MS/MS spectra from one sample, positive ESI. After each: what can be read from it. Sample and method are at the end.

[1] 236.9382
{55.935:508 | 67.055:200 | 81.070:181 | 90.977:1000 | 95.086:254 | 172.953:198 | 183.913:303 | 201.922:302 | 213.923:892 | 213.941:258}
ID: Reads as inorganic or metal-containing ion. This scan alone may not settle the call. Confidence 0.78. It comes off at 412 s.

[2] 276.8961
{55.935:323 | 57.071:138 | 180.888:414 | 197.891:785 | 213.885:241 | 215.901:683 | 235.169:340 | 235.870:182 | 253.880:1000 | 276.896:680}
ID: Reads as inorganic or metal-containing ion. Confidence 0.80. It comes off at 410 s.

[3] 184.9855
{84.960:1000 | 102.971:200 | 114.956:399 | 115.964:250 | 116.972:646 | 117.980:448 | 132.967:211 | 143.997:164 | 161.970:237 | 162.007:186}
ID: Reads as inorganic or metal-containing ion. Confidence 0.80. It comes off at 409 s.

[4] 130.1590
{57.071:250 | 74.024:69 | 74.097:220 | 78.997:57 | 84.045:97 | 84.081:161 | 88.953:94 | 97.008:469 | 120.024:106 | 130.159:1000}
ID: Tentative composition C8H20N+. It comes off at 409 s.

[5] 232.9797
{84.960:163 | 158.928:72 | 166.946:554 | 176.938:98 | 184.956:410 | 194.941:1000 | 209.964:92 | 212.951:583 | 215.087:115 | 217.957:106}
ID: Reads as inorganic or metal-containing ion. Confidence 0.80. It comes off at 414 s.

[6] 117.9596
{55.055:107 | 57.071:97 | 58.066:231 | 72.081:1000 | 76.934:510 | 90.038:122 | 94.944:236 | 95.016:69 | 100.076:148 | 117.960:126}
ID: Unknown. It comes off at 407 s.

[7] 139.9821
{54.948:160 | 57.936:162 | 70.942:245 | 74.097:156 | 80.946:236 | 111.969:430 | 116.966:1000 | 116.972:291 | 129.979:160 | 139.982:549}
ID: Reads as inorganic or metal-containing ion. Confidence 0.80. It comes off at 410 s.

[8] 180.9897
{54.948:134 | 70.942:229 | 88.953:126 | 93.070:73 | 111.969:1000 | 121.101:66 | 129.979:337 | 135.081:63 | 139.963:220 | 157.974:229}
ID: Reads as inorganic or metal-containing ion. This scan alone may not settle the call. Confidence 0.78. It comes off at 410 s.

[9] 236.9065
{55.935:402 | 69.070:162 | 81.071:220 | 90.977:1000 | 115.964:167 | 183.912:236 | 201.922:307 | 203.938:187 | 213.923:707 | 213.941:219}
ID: Reads as inorganic or metal-containing ion. Confidence 0.65. It comes off at 411 s.

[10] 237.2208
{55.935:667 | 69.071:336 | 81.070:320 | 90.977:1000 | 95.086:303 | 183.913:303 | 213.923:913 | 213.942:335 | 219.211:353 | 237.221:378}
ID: Ion formula C16H29O+; adduct and structure open. It comes off at 411 s.

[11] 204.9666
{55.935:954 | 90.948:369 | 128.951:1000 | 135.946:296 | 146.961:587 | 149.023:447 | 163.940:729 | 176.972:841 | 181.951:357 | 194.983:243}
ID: Reads as inorganic or metal-containing ion. Confidence 0.80. It comes off at 414 s.

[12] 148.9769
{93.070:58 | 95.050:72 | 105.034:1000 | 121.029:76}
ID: Unassigned. It comes off at 408 s.

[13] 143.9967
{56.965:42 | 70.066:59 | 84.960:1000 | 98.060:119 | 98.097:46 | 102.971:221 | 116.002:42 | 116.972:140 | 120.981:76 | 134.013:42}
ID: Reads as inorganic or metal-containing ion. Confidence 0.80. It comes off at 413 s.

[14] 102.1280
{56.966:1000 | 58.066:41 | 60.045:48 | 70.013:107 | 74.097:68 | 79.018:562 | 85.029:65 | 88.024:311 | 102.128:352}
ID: Tentative composition C6H16N+. This scan alone may not settle the call. Much of the strong signal is not assigned to this ion. It comes off at 410 s.

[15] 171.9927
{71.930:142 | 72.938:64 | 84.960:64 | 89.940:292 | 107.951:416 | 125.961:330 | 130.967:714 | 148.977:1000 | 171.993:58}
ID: Reads as inorganic or metal-containing ion. Confidence 0.80. It comes off at 409 s.

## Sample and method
Acquired on: Q Exactive Plus
Run type: pooled QC
Method: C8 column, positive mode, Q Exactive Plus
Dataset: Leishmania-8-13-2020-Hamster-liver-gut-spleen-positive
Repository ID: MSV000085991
